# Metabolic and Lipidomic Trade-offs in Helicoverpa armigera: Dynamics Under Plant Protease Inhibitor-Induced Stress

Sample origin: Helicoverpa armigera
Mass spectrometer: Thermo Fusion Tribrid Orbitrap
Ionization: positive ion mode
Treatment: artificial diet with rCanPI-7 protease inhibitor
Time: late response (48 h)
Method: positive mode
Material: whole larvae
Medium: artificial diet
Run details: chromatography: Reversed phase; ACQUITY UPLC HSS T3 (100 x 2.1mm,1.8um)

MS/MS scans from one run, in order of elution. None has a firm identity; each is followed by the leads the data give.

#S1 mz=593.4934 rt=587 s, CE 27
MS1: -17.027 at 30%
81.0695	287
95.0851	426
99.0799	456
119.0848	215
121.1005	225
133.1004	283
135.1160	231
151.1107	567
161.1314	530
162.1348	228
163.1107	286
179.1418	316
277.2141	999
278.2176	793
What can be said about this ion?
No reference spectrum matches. Formula: undetermined. Small ions: 121.1005 C9H13+, 95.0851 C7H11+, 81.0695 C6H9+.

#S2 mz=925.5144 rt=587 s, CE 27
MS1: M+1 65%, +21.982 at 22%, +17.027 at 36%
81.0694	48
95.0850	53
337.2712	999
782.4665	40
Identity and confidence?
Likely DLCL 36:4, CCCCCC=CC=CCCCCCCCCC(=O)OCC(O)COP(=O)(O)OCC(O)COP(=O)(O)OCC(O)COC(=O)CCCCCCCCC=CC=CCCCCC or a close isomer (C45H82O15P2, [M+H]+). Class: Glycerophospholipids. Estimated probability 0.74.
Peaks:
337.2712 C21H37O3+
95.0850 C7H11+
81.0694 C6H9+
Possible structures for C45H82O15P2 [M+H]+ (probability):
DLCL 36:4, CCCCCC=CC=CCCCCCCCCC(=O)OCC(O)COP(=O)(O)OCC(O)COP(=O)(O)OCC(O)COC(=O)CCCCCCCCC=CC=CCCCCC, p=0.39
none of these, p=0.61

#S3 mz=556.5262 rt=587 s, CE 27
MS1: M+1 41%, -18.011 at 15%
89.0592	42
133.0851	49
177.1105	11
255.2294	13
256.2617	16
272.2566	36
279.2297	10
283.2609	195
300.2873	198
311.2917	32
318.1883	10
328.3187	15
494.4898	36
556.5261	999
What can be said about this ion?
Best ion formula, uncertain: C34H70NO4+. Class: Fatty Acyls. Estimated probability 0.73.
Peaks:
556.5261 C34H70NO4+ (precursor)
494.4898 C32H64NO2+
328.3187 C20H42NO2+
311.2917 C20H39O2+
300.2873 C18H38NO2+
283.2609 C18H35O2+
279.2297 C18H31O2+
272.2566 C16H34NO2+
256.2617 C16H34NO+
255.2294 C16H31O2+

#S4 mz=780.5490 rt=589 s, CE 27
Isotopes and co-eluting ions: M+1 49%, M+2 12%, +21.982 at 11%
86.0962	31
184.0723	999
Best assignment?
Likely the lipid PC 36:5 (C44H78NO8P, [M+H]+). Another ion of the same compound would help confirm this. Estimated probability 0.87.
Peaks:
184.0723 C5H15NO4P+

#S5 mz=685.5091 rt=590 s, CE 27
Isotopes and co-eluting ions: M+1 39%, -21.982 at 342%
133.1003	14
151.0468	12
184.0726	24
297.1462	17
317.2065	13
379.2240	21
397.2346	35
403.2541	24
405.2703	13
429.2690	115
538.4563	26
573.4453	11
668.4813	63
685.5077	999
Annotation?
Likely formula C39H70N2O6 ([M+Na]+, ion C39H70N2NaO6+). Estimated probability 0.78.
Peaks:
685.5077 C39H70N2NaO6+ (precursor)
668.4813 C39H67NNaO6+
429.2690 C23H38N2NaO4+
379.2240 C20H31N2O5+
184.0726 C10H11NNaO+
151.0468 C5H8N2NaO2+
133.1003 C10H13+
Possible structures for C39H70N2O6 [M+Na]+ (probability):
CCCCCC=CCC=CC(CCCCCCC(=O)NC(CCC(N)=O)C(=O)O)OC(=O)CCCCCCCCCCCCCCC (in silico), p=0.11
none of these, p=0.89

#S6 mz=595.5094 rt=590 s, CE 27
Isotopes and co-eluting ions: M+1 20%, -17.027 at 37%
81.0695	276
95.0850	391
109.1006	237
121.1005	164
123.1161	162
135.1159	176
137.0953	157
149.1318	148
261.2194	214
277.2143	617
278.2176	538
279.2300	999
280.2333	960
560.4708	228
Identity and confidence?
Likely formula C36H64O5 ([M+NH4]+, ion C36H68NO5+). What was isolated is the M+1 isotope of that ion. Estimated probability 0.78.

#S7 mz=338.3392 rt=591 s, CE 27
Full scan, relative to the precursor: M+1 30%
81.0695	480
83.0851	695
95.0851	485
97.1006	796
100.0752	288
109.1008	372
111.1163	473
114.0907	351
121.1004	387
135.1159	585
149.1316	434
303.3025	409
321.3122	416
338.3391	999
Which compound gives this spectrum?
Likely formula C22H43NO ([M+H]+, ion C22H44NO+). Class: Fatty Acyls. Estimated probability 0.97.
Peaks:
338.3391 C22H44NO+ (precursor)
321.3122 C22H41O+
303.3025 C22H39+
149.1316 C11H17+
135.1159 C10H15+
121.1004 C9H13+
114.0907 C6H12NO+
111.1163 C8H15+
109.1008 C8H13+
100.0752 C5H10NO+
97.1006 C7H13+
95.0851 C7H11+
83.0851 C6H11+
81.0695 C6H9+

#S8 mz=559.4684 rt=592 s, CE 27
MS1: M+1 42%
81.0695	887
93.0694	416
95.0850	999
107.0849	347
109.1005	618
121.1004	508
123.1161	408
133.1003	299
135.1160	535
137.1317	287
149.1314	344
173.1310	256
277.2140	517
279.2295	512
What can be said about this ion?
Best ion formula, uncertain: C36H63O4+. Estimated probability 0.82.
Peaks:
279.2295 C18H31O2+
277.2140 C18H29O2+
173.1310 C13H17+
149.1314 C11H17+
137.1317 C10H17+
135.1160 C10H15+
133.1003 C10H13+
123.1161 C9H15+
121.1004 C9H13+
109.1005 C8H13+
107.0849 C8H11+
95.0850 C7H11+
93.0694 C7H9+
81.0695 C6H9+

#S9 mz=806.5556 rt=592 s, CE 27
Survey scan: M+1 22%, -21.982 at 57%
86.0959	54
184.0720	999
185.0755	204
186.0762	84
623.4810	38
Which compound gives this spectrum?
Likely the lipid PC 38:7 (C46H78NO8P, [M+H]+). What was isolated is the M+2 isotope of that ion. Estimated probability 0.80.

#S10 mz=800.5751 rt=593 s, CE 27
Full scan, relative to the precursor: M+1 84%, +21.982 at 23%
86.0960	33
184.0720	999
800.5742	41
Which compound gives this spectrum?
Best ion formula, uncertain: C44H83NO9P+. Class: Glycerophospholipids. Estimated probability 0.88.
Peaks:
800.5742 C44H83NO9P+ (precursor)
184.0720 C5H15NO4P+

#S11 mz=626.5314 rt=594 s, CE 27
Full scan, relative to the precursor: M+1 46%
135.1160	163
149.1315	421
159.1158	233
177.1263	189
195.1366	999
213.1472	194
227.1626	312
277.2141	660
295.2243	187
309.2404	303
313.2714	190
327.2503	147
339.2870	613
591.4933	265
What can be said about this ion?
Best ion formula, uncertain: C37H72NO6+.
Peaks:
591.4933 C37H67O5+
339.2870 C21H39O3+
327.2503 C19H35O4+
313.2714 C19H37O3+
309.2404 C19H33O3+
295.2243 C18H31O3+
277.2141 C18H29O2+
227.1626 C13H23O3+
213.1472 C12H21O3+
195.1366 C12H19O2+
177.1263 C12H17O+
159.1158 C12H15+
149.1315 C11H17+
135.1160 C10H15+

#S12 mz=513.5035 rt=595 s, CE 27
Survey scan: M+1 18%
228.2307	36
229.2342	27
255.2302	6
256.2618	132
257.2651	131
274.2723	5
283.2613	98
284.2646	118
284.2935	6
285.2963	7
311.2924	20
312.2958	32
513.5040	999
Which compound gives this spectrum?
Ion formula C32H66NO3+; adduct and structure open. What was isolated is the M+1 isotope of that ion.

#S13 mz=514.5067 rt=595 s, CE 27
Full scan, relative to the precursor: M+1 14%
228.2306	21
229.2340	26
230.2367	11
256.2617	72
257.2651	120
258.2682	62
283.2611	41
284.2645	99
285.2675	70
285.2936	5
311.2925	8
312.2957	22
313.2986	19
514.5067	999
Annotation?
Best ion formula, uncertain: C32H66NO3+. What was isolated is the M+2 isotope of that ion.

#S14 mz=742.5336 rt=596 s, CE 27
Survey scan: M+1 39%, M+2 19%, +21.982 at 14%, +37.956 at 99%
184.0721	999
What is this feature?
Best ion formula, uncertain: C41H77NO8P+.
Peaks:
184.0721 C5H15NO4P+

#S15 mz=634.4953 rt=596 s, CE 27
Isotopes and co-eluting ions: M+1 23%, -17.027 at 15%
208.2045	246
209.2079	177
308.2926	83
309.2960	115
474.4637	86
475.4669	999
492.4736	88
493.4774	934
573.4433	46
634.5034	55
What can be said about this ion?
Ion formula C34H70N2O6P+; adduct and structure open. What was isolated is the M+1 isotope of that ion.
